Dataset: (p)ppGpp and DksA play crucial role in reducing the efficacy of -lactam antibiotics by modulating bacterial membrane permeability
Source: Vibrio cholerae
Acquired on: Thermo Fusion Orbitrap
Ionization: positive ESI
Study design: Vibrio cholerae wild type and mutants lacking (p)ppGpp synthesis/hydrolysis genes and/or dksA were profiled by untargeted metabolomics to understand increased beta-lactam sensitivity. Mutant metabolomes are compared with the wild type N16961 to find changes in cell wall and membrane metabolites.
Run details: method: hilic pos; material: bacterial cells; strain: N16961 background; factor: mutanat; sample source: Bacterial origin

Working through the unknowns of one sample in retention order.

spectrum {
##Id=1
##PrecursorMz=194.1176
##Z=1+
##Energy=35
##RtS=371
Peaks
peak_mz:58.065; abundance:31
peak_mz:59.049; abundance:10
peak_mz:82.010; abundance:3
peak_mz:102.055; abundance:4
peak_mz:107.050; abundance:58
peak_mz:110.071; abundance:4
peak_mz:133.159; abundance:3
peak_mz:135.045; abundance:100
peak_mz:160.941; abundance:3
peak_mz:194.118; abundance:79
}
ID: Likely formula C11H16NO2 ([M]+, ion C11H16NO2+). Confidence 0.86.
Chance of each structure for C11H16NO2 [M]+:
- (4-carboxyphenyl)methyl-trimethylazanium, C[N+](C)(C)Cc1ccc(C(=O)O)cc1: 0.56
- (3-carboxyphenyl)methyl-trimethylazanium, C[N+](C)(C)Cc1cccc(C(=O)O)c1: 0.06
- other: 0.38
Peak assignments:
- m/z 58.065 C3H8N+
- m/z 59.049 C3H7O+
- m/z 107.050 C7H7O+
- m/z 135.045 C8H7O2+
- m/z 194.118 C11H16NO2+ precursor

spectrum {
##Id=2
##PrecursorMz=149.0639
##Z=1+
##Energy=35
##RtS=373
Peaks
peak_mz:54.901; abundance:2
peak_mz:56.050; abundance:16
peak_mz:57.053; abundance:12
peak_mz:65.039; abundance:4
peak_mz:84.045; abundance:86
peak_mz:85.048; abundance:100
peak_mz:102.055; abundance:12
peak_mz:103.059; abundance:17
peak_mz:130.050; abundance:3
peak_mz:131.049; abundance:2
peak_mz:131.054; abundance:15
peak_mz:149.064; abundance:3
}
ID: Ion formula C5H10NO4+; adduct and structure open. The selected precursor is its M+1 isotope peak.

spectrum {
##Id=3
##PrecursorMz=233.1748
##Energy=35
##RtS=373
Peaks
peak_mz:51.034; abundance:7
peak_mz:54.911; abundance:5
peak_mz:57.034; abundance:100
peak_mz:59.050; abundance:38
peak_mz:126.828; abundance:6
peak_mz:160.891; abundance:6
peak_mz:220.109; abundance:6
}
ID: Tentative composition C12H25O4+. Confidence 0.88.
Chance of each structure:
- CC(O)COC(C)COCC(C)OCC(C)O as [M+H-H2O]+: 0.04
- Tetrapropylene glycol, CC(O)COC(C)COC(C)COC(C)CO as [M+H-H2O]+: 0.04
- CC=COCC(C)OCC(C)OCC(C)O as [M+H]+: 0.03
- other: 0.89
Peak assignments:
- m/z 57.034 C3H5O+
- m/z 59.050 C3H7O+

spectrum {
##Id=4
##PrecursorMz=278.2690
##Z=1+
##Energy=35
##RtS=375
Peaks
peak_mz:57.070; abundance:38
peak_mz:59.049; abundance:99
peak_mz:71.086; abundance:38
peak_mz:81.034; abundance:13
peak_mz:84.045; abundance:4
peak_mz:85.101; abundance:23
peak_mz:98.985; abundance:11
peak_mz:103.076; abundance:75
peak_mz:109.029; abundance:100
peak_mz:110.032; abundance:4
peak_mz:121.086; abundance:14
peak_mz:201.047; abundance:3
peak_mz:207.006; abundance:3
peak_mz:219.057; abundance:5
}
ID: Tentative composition C15H36NO3+. Confidence 0.79.
Peak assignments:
- m/z 57.070 C4H9+
- m/z 59.049 C3H7O+
- m/z 71.086 C5H11+
- m/z 85.101 C6H13+
- m/z 103.076 C5H11O2+
- m/z 121.086 C5H13O3+

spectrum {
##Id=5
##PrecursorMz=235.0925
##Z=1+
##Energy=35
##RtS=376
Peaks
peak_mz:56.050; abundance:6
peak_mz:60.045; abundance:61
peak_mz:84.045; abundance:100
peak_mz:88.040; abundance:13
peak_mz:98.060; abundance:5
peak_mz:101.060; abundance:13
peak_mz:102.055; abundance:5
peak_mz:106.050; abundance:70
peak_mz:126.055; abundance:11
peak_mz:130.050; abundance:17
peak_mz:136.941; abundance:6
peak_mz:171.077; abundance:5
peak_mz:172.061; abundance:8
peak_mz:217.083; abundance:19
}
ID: [M+H]+ of C8H14N2O6; a weak lead is H-glu-ser-oh, NC(CCC(=O)O)C(=O)NC(CO)C(=O)O or something close to it. Confidence 0.69.
Chance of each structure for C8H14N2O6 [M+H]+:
- H-glu-ser-oh, NC(CCC(=O)O)C(=O)NC(CO)C(=O)O: 0.69
- NC(CCC(=O)NC(CO)C(=O)O)C(=O)O: 0.03
- other: 0.28
Peak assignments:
- m/z 56.050 C3H6N+
- m/z 60.045 C2H6NO+
- m/z 84.045 C4H6NO+
- m/z 88.040 C3H6NO2+
- m/z 98.060 C5H8NO+
- m/z 101.060 C5H9O2+
- m/z 102.055 C4H8NO2+
- m/z 106.050 C3H8NO3+
- m/z 126.055 C6H8NO2+
- m/z 130.050 C5H8NO3+
- m/z 171.077 C7H11N2O3+
- m/z 172.061 C7H10NO4+
- m/z 217.083 C8H13N2O5+

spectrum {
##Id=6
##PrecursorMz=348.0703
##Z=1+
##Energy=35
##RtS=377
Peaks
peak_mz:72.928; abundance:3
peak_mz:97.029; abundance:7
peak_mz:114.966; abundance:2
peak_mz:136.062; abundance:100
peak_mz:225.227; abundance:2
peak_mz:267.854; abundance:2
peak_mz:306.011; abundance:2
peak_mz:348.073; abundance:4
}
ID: Tentatively adenosine 5'-monophosphate, Nc1ncnc2c1ncn2C1OC(COP(=O)(O)O)C(O)C1O (C10H14N5O7P, [M+H]+). Confidence 0.61.
Chance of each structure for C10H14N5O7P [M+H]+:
- adenosine 5'-monophosphate, Nc1ncnc2c1ncn2C1OC(COP(=O)(O)O)C(O)C1O: 0.61
- 2'-Adenylic acid, Nc1ncnc2c1ncn2C1OC(CO)C(O)C1OP(=O)(O)O: 0.07
- other: 0.32
Peak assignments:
- m/z 97.029 C5H5O2+
- m/z 136.062 C5H6N5+
- m/z 348.073 C10H15N5O7P+ precursor

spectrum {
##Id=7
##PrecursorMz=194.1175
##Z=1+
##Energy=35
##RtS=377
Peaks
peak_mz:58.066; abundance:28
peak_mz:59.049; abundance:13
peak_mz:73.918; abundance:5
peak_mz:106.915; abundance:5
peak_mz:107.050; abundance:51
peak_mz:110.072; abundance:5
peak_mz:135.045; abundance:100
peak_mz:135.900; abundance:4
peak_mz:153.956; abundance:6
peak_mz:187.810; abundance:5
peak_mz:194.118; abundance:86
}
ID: Likely formula C11H16NO2 ([M]+, ion C11H16NO2+). Confidence 0.85.
Chance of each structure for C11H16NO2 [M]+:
- (4-carboxyphenyl)methyl-trimethylazanium, C[N+](C)(C)Cc1ccc(C(=O)O)cc1: 0.55
- (3-carboxyphenyl)methyl-trimethylazanium, C[N+](C)(C)Cc1cccc(C(=O)O)c1: 0.06
- other: 0.39
Peak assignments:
- m/z 58.066 C3H8N+
- m/z 59.049 C3H7O+
- m/z 107.050 C7H7O+
- m/z 135.045 C8H7O2+
- m/z 194.118 C11H16NO2+ precursor

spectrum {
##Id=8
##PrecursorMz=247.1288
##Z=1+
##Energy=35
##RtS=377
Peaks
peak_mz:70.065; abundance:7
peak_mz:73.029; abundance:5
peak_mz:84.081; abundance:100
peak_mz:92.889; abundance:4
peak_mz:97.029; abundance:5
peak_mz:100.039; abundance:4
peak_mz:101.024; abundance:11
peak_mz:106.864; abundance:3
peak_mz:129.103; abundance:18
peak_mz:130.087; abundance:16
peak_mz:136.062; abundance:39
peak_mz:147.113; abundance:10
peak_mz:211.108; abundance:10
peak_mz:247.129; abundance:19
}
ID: Tentatively 6-amino-2-(3-carboxypropanoylamino)hexanoic acid, NCCCCC(NC(=O)CCC(=O)O)C(=O)O (C10H18N2O5, [M+H]+). Confidence 0.68.
Chance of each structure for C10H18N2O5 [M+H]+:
- 6-amino-2-(3-carboxypropanoylamino)hexanoic acid, NCCCCC(NC(=O)CCC(=O)O)C(=O)O: 0.68
- other: 0.32
Peak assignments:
- m/z 70.065 C4H8N+
- m/z 73.029 C3H5O2+
- m/z 84.081 C5H10N+
- m/z 97.029 C5H5O2+
- m/z 101.024 C4H5O3+
- m/z 129.103 C6H13N2O+
- m/z 130.087 C6H12NO2+
- m/z 147.113 C6H15N2O2+
- m/z 211.108 C10H15N2O3+
- m/z 247.129 C10H19N2O5+ precursor

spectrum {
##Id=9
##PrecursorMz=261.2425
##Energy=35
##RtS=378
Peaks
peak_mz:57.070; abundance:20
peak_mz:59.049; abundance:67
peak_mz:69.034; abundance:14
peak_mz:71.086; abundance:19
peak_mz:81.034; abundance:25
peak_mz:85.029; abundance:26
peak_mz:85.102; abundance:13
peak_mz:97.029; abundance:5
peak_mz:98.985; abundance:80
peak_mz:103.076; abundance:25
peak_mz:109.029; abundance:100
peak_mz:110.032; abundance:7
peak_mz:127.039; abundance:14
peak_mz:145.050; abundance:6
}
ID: Ion formula C15H33O3+; adduct and structure open.

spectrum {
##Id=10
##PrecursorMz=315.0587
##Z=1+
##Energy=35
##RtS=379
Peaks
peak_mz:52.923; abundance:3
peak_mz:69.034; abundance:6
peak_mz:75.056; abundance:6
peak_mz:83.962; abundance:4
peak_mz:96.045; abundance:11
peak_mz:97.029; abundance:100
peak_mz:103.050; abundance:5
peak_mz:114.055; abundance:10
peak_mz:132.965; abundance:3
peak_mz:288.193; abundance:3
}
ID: [M+K]+ of C10H16N2O7, probably .gamma.-Glutamyl-L-glutamic Acid, NC(CCC(=O)NC(CCC(=O)O)C(=O)O)C(=O)O. Likely class: Carboxylic acids and derivatives. Another ion of the same compound would help confirm this. Confidence 0.74.
Peak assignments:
- m/z 69.034 C4H5O+
- m/z 75.056 C2H7N2O+
- m/z 96.045 C5H6NO+
- m/z 97.029 C5H5O2+
- m/z 103.050 C3H7N2O2+
- m/z 114.055 C5H8NO2+

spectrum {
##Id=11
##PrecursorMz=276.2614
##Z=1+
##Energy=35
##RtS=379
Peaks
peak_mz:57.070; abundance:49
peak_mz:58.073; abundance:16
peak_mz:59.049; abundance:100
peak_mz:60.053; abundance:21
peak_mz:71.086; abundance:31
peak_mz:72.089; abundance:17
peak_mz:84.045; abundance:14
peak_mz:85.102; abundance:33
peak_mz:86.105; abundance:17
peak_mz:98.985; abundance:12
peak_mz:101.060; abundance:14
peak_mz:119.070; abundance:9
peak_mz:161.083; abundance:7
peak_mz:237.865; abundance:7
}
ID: Likely formula C16H34O3 ([M+H]+, ion C16H35O3+). The selected precursor is its M+1 isotope peak. Confidence 0.91.

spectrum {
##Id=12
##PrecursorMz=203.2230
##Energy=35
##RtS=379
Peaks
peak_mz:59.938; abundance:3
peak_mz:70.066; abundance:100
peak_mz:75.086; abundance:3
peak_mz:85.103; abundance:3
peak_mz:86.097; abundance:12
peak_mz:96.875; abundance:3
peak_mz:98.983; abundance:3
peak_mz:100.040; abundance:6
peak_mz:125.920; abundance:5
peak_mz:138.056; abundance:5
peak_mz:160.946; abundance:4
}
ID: Tentative composition C10H27N4+. Confidence 0.52. The spectrum may be mixed.
Chance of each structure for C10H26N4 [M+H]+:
- Decane-1,3,7,10-tetramine, NCCCC(N)CCCC(N)CCN: 0.13
- Spermine, NCCCNCCCCNCCCN: 0.04
- other: 0.83
Peak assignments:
- m/z 70.066 C4H8N+
- m/z 86.097 C5H12N+

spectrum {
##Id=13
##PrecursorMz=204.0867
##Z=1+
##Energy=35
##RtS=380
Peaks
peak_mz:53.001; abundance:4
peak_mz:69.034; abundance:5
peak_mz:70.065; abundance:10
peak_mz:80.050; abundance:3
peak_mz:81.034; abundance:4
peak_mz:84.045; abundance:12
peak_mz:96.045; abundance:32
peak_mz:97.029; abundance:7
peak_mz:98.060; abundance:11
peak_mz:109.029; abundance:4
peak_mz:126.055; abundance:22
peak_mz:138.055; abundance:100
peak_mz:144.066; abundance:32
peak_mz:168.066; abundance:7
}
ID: Likely N-acetylglucosamine, CC(=O)NC1C(O)OC(CO)C(O)C1O or a close isomer (C8H15NO6, [M+H-H2O]+). Likely class: Organooxygen compounds. Confidence 0.74.
Chance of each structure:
- N-acetylglucosamine, CC(=O)NC1C(O)OC(CO)C(O)C1O as [M+H-H2O]+: 0.23
- N-Acetyl-D-Mannosamine, CC(=O)NC(C=O)C(O)C(O)C(O)CO as [M+H-H2O]+: 0.12
- CC(=O)NC1C2OCC(O2)C(O)C1O as [M+H]+: 0.10
- CC(=O)NC1C(O)C(O)OC(CO)C1O as [M+H-H2O]+: 0.04
- other: 0.51
Peak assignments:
- m/z 69.034 C4H5O+
- m/z 70.065 C4H8N+
- m/z 81.034 C5H5O+
- m/z 84.045 C4H6NO+
- m/z 96.045 C5H6NO+
- m/z 97.029 C5H5O2+
- m/z 98.060 C5H8NO+
- m/z 109.029 C6H5O2+
- m/z 126.055 C6H8NO2+
- m/z 138.055 C7H8NO2+
- m/z 144.066 C6H10NO3+
- m/z 168.066 C8H10NO3+

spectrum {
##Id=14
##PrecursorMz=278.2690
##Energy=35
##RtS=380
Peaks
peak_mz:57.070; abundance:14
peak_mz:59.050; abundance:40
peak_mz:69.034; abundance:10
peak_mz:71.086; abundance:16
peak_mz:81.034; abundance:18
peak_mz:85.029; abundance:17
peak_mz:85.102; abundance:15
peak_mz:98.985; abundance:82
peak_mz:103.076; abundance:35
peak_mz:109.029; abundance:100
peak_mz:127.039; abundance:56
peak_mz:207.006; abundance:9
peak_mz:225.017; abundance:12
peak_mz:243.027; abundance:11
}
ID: Tentative composition C15H36NO3+. The spectrum may be mixed.

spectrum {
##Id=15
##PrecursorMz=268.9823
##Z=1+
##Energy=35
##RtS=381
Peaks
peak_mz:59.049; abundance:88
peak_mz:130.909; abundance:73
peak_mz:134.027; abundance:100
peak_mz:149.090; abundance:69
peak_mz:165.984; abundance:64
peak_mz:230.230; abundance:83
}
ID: Tentative composition C5H11KO8P+. Another ion of the same compound would help confirm this. Much of the strong signal is not assigned to this ion.
